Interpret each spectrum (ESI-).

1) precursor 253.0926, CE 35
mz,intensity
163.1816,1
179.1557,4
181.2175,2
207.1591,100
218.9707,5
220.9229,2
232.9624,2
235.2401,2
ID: Best ion formula, uncertain: C9H17O8-. This scan alone may not settle the call. Much of the strong signal is not assigned to this ion. Observed at 1220 s.

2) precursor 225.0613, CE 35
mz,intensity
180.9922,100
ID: Ion formula C7H13O8-; adduct and structure open. This scan alone may not settle the call. Much of the strong signal is not assigned to this ion. Observed at 1227 s.

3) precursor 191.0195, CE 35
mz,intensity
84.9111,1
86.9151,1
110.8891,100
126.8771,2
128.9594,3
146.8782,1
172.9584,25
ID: Best ion formula, uncertain: C6H7O7-. This scan alone may not settle the call. Much of the strong signal is not assigned to this ion. The spectrum may be mixed. Observed at 1234 s.

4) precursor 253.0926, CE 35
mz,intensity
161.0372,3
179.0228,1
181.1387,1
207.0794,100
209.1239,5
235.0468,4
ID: Best ion formula, uncertain: C9H17O8-. Much of the strong signal is not assigned to this ion. Observed at 1249 s.

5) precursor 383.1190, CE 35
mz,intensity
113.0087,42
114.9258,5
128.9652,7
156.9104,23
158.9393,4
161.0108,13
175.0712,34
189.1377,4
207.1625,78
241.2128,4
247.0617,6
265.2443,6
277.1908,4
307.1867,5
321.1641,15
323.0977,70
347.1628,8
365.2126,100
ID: Best ion formula, uncertain: C14H23O12-. Much of the strong signal is not assigned to this ion. Observed at 1257 s.

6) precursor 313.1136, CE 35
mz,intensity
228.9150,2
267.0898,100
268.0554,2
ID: Best ion formula, uncertain: C11H21O10-. This ion alone may not settle the call. Much of the strong signal is not assigned to this ion. Observed at 1276 s.

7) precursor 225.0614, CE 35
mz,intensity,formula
137.0269,1,
152.9744,1,
179.0207,100,C5H7O7- (C2H6O lost)
180.8622,1,
206.9645,1,
ID: Ion formula C7H13O8-; adduct and structure open. This scan alone may not settle the call. Confidence 0.94. Observed at 1292 s.

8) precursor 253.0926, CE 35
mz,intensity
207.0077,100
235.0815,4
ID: Best ion formula, uncertain: C9H17O8-. Much of the strong signal is not assigned to this ion. Observed at 1295 s.

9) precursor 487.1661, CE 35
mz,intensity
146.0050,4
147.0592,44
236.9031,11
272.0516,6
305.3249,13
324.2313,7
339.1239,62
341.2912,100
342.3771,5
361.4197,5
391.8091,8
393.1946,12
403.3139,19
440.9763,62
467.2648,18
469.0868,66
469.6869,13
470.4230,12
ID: Best ion formula, uncertain: C18H31O15-. This scan alone may not settle the call. Much of the strong signal is not assigned to this ion. Observed at 1298 s.

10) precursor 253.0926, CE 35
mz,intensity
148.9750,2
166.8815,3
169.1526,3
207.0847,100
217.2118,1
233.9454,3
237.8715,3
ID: Best ion formula, uncertain: C9H17O8-. Observed at 1299 s.

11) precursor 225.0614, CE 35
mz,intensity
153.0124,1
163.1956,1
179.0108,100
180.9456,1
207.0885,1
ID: Ion formula C7H13O8-; adduct and structure open. This scan alone may not settle the call. Much of the strong signal is not assigned to this ion. Observed at 1317 s.

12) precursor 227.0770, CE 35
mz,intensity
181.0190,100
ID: Ion formula C7H15O8-; adduct and structure open. This scan alone may not settle the call. Much of the strong signal is not assigned to this ion. Observed at 1318 s.

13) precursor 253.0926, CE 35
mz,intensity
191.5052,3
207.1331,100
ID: Best ion formula, uncertain: C9H17O8-. This scan alone may not settle the call. Much of the strong signal is not assigned to this ion. Observed at 1321 s.

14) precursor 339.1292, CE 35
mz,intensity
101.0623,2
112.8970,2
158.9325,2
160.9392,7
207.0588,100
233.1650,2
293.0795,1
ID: Ranked ion formulas (unconfirmed): C17H24ClN2OS- 0.09. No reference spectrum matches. Observed at 1322 s.

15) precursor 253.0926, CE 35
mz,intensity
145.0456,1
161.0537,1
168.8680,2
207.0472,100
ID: Best ion formula, uncertain: C9H17O8-. Much of the strong signal is not assigned to this ion. Observed at 1323 s.

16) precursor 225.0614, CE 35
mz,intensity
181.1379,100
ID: Ion formula C7H13O8-; adduct and structure open. This scan alone may not settle the call. Much of the strong signal is not assigned to this ion. Observed at 1344 s.

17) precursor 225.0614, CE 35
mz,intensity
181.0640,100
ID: Best ion formula, uncertain: C7H13O8-. This scan alone may not settle the call. Much of the strong signal is not assigned to this ion. Observed at 1364 s.

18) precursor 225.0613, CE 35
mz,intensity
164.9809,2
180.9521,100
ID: Best ion formula, uncertain: C7H13O8-. This scan alone may not settle the call. Much of the strong signal is not assigned to this ion. Observed at 1367 s.

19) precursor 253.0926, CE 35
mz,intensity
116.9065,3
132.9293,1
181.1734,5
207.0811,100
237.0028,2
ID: Best ion formula, uncertain: C9H17O8-. This scan alone may not settle the call. Much of the strong signal is not assigned to this ion. Observed at 1371 s.

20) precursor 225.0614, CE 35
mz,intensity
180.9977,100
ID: Ion formula C7H13O8-; adduct and structure open. This scan alone may not settle the call. Observed at 1390 s.

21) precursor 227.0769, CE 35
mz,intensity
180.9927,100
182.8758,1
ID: Ion formula C7H15O8-; adduct and structure open. This ion alone may not settle the call. Much of the strong signal is not assigned to this ion. Observed at 1395 s.

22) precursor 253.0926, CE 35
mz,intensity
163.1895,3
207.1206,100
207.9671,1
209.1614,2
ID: Best ion formula, uncertain: C9H17O8-. This scan alone may not settle the call. Much of the strong signal is not assigned to this ion. Observed at 1397 s.

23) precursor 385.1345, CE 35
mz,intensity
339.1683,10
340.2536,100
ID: Best ion formula, uncertain: C14H25O12-. This ion alone may not settle the call. Much of the strong signal is not assigned to this ion. Observed at 1399 s.

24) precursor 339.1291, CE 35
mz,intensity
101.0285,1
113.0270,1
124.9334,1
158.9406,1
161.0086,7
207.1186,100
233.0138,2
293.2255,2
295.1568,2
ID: Best ion formula, uncertain: C13H23O10-. This scan alone may not settle the call. Much of the strong signal is not assigned to this ion. Observed at 1401 s.

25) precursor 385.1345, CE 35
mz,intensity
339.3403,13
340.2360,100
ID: Best ion formula, uncertain: C14H25O12-. This ion alone may not settle the call. Much of the strong signal is not assigned to this ion. Observed at 1401 s.

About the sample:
Listed for the study as a whole: Petroselinum crispum, blank sample
Instrument: LTQ-FT (Thermo Fisher Scientific)
This injection: cultivar: Paramount; organism: Petroselinum crispum; tissue: shoot; treatment: cultivation shelf grown
Project: LC-MS analysis of parsley
Repository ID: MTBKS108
